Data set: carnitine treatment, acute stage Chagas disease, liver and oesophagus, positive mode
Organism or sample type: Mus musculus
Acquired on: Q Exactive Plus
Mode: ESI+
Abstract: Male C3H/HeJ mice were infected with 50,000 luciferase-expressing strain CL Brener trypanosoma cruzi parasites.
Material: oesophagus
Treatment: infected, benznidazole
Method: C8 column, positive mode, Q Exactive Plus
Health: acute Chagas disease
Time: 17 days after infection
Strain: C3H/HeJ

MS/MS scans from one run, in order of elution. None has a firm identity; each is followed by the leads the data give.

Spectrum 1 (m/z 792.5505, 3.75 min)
57.071(297) "C4H9+"
67.055(504) "C5H7+"
69.070(210) "C5H9+"
71.086(181) "C5H11+"
79.055(407) "C6H7+"
81.070(406) "C6H9+"
83.086(124) "C6H11+"
85.102(105) "C6H13+"
86.097(231) "C5H12N+"
91.055(595) "C7H7+"
92.058(49)
93.070(305) "C7H9+"
95.049(81) "C6H7O+"
95.086(335) "C7H11+"
97.102(75) "C7H13+"
105.070(268) "C8H9+"
107.086(104) "C8H11+"
109.101(92) "C8H13+"
117.070(167) "C9H9+"
119.086(149) "C9H11+"
121.102(73) "C9H13+"
125.000(168) "C2H6O4P+"
129.070(96) "C10H9+"
131.086(184) "C10H11+"
133.101(62) "C10H13+"
135.117(52) "C10H15+"
143.085(62) "C11H11+"
145.101(83) "C11H13+"
184.073(732) "C5H15NO4P+"
185.077(141)
186.078(87)
649.516(100) "C36H74O7P+"
650.520(472)
651.532(1000)
652.536(416)
653.545(119)
Interpretation: Ion formula probably C45H79NO8P+. Class: Glycerophospholipids. Confidence 0.88.

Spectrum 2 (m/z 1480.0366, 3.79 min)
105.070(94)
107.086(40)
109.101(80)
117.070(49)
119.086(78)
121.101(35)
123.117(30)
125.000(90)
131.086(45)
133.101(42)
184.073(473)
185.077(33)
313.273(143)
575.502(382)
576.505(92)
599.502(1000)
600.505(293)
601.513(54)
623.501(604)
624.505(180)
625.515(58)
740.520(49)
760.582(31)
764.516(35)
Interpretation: Composition C82H149N2O16P2+; not identified further. This ion alone may not settle the call. Some main peaks are unassigned, so the spectrum may be mixed.

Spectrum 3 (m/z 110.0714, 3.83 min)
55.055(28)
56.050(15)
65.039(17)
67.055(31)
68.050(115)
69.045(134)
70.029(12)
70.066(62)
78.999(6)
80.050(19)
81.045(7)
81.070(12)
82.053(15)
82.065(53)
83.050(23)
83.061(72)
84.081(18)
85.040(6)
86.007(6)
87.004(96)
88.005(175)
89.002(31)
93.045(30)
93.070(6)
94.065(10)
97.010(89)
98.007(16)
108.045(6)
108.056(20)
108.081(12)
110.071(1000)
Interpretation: Composition C5H8N3+; not identified further.

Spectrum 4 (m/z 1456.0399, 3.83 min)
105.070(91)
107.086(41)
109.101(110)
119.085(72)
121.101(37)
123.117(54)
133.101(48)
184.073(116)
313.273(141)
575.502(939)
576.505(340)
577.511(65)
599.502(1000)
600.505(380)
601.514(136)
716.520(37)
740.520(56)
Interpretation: Composition C80H149N2O16P2+; not identified further. This ion alone may not settle the call. Some main peaks are unassigned, so the spectrum may be mixed.

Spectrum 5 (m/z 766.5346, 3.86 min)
55.055(334) "C4H7+"
57.071(457) "C4H9+"
67.055(706) "C5H7+"
69.070(422) "C5H9+"
71.086(215) "C5H11+"
79.055(513) "C6H7+"
81.070(670) "C6H9+"
83.086(246) "C6H11+"
85.101(130) "C6H13+"
91.055(829) "C7H7+"
92.058(77)
93.070(434) "C7H9+"
95.050(103) "C6H7O+"
95.086(572) "C7H11+"
97.101(138) "C7H13+"
105.070(394) "C8H9+"
107.086(181) "C8H11+"
109.101(153) "C8H13+"
117.070(200) "C9H9+"
119.085(243) "C9H11+"
121.101(145) "C9H13+"
129.070(78) "C10H9+"
131.085(178) "C10H11+"
133.101(135) "C10H13+"
135.117(75) "C10H15+"
145.101(82) "C11H13+"
184.073(74) "C5H15NO4P+"
203.179(104) "C15H23+"
339.288(424) "C21H39O3+"
340.290(67)
341.304(154) "C21H41O3+"
623.501(298) "C34H72O7P+"
624.506(433)
625.516(1000)
626.520(372)
627.531(348)
Interpretation: Composition C43H77NO8P+; not identified further. Class: Glycerophospholipids. Confidence 0.99.

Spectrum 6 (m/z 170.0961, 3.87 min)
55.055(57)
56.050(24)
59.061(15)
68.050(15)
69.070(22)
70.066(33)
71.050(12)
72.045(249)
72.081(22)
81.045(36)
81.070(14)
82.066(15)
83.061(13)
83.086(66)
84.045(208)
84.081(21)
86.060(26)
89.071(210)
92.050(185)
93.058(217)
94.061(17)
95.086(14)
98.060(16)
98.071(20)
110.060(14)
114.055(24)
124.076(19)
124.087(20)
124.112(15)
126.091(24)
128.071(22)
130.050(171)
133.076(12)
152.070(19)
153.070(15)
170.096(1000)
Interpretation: Composition C12H12N+; not identified further.

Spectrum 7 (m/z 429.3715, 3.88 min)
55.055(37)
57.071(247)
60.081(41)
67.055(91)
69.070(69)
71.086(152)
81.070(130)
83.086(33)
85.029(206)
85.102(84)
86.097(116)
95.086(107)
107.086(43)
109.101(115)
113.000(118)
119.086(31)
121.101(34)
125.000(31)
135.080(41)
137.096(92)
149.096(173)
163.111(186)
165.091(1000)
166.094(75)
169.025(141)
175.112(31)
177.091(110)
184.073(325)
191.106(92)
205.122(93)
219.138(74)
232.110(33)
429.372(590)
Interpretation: Fragments with one fitting formula: 109.101 C8H13+, 95.086 C7H11+, 86.097 C5H12N+, 85.102 C6H13+, 85.029 C4H5O2+, 81.070 C6H9+, 71.086 C5H11+, 69.070 C5H9+, 67.055 C5H7+, 57.071 C4H9+.

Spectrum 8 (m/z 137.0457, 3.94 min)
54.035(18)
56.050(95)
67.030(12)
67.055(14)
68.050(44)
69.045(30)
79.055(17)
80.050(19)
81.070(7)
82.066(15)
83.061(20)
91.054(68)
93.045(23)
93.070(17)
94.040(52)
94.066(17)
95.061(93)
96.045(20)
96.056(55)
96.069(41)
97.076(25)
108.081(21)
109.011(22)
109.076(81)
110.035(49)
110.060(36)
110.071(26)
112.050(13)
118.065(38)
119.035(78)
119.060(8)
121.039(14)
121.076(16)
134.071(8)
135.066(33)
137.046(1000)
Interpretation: Likely formula C5H4N4O ([M+H]+, ion C5H5N4O+).

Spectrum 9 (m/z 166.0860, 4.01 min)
83.061(49)
103.054(57) "C8H7+ (CH5NO2 lost)"
120.081(1000) "C8H10N+ phenylalanine immonium"
121.084(84)
124.087(197)
125.082(120)
166.086(39) "precursor"
Interpretation: Likely Phenylalanine, NC(Cc1ccccc1)C(=O)O (C9H11NO2, [M+H]+). Class: Carboxylic acids and derivatives. Confidence 0.89.
Ranked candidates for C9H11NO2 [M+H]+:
  Phenylalanine, NC(Cc1ccccc1)C(=O)O, p=0.89
  not listed, p=0.11

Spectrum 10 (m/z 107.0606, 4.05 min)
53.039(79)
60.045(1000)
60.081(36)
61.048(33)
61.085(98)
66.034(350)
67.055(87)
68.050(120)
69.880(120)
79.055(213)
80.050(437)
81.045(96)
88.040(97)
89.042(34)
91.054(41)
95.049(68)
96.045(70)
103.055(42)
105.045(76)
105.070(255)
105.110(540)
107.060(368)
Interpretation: Ion formula probably C6H7N2+. May be an in-source fragment. Some main peaks are unassigned, so the spectrum may be mixed.

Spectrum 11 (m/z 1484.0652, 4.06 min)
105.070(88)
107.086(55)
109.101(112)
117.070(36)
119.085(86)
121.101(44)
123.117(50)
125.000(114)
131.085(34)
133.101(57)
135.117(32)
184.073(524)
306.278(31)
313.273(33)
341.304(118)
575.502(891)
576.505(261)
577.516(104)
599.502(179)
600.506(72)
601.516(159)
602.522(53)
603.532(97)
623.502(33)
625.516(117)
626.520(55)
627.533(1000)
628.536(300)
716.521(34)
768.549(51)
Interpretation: Composition C82H153N2O16P2+; not identified further. This ion alone may not settle the call. Some main peaks are unassigned, so the spectrum may be mixed.

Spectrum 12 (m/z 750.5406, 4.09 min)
55.055(138) "C4H7+"
57.034(76) "C3H5O+"
57.071(112) "C4H9+"
67.055(371) "C5H7+"
69.070(155) "C5H9+"
71.086(69) "C5H11+"
79.055(264) "C6H7+"
81.070(280) "C6H9+"
83.086(79) "C6H11+"
86.097(292) "C5H12N+"
91.055(325) "C7H7+"
93.070(250) "C7H9+"
95.086(217) "C7H11+"
98.984(63) "H4O4P+"
105.070(178) "C8H9+"
107.086(121) "C8H11+"
109.101(68) "C8H13+"
117.070(72) "C9H9+"
119.085(132) "C9H11+"
121.101(84) "C9H13+"
125.000(215) "C2H6O4P+"
131.085(84) "C10H11+"
133.101(73) "C10H13+"
184.073(1000) "C5H15NO4P+"
185.077(103)
266.283(60) "C18H36N+"
361.273(367) "C23H37O3+"
364.260(155) "C18H39NO4P+"
385.272(85) "C18H42O6P+"
386.276(104)
387.288(295) "C25H39O3+"
388.292(66)
389.304(152) "C25H41O3+"
390.276(91) "C20H41NO4P+"
392.291(70)
611.540(74) "C41H71O3+"
Interpretation: Ion formula probably C43H77NO7P+. A better scan would help confirm this. Confidence 0.87.

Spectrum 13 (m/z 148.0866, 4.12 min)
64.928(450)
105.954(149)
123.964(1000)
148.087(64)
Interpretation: Ion formula probably C8H10N3+. The call may need more than this one scan. Some main peaks are unassigned, so the spectrum may be mixed.

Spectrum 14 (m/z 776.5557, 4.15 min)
55.055(58) "C4H7+"
57.034(34)
57.071(46) "C4H9+"
60.081(62) "C3H10N+"
67.055(158) "C5H7+"
69.070(49) "C5H9+"
71.074(33)
71.086(34)
79.055(124) "C6H7+"
81.070(103) "C6H9+"
86.097(319) "C5H12N+"
91.055(147) "C7H7+"
93.070(113) "C7H9+"
95.086(78) "C7H11+"
98.984(39)
105.070(78) "C8H9+"
107.086(42) "C8H11+"
117.070(41) "C9H9+"
119.086(44) "C9H11+"
125.000(219) "C2H6O4P+"
131.086(44) "C10H11+"
184.073(1000) "C5H15NO4P+"
185.077(94)
294.315(40) "C20H40N+"
385.273(337)
386.276(76)
387.287(40)
392.291(102) "C20H43NO4P+"
637.547(37)
Interpretation: Ion formula probably C45H79NO7P+. Class: Glycerophospholipids. Confidence 0.85.

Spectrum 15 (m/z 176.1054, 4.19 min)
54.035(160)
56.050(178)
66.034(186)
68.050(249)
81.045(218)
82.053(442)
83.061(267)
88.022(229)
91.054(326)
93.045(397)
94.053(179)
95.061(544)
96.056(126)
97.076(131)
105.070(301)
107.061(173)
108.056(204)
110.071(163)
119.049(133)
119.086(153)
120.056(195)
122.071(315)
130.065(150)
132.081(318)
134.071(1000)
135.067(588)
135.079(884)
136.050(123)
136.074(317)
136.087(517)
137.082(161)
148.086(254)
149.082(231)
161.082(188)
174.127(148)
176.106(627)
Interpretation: Precursor loses C2H6O to 130.065. Fragments with one fitting formula: 136.087 C7H10N3+, 134.071 C7H8N3+, 132.081 C9H10N+, 130.065 C9H8N+, 122.071 C6H8N3+, 119.086 C9H11+, 110.071 C5H8N3+, 107.061 C6H7N2+, 105.070 C8H9+, 97.076 C5H9N2+, 91.054 C7H7+, 68.050 C4H6N+, 66.034 C4H4N+, 56.050 C3H6N+, 54.035 C3H4N+.

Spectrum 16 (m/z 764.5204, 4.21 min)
55.055(44) "C4H7+"
57.071(97) "C4H9+"
60.081(63) "C3H10N+"
67.055(129) "C5H7+"
69.070(47) "C5H9+"
71.073(31)
71.086(57) "C5H11+"
79.055(107) "C6H7+"
81.070(103) "C6H9+"
83.086(32)
86.097(291) "C5H12N+"
91.055(150) "C7H7+"
93.070(70) "C7H9+"
95.086(102) "C7H11+"
98.984(36)
105.070(69) "C8H9+"
109.101(42) "C8H13+"
117.070(42) "C9H9+"
119.086(39)
125.000(213) "C2H6O4P+"
131.085(45) "C10H11+"
184.073(1000) "C5H15NO4P+"
185.077(103)
186.078(36)
339.289(49) "C21H39O3+"
623.502(285)
624.506(119)
625.516(157)
Interpretation: Ion formula probably C43H75NO8P+. Class: Glycerophospholipids. Confidence 0.76.
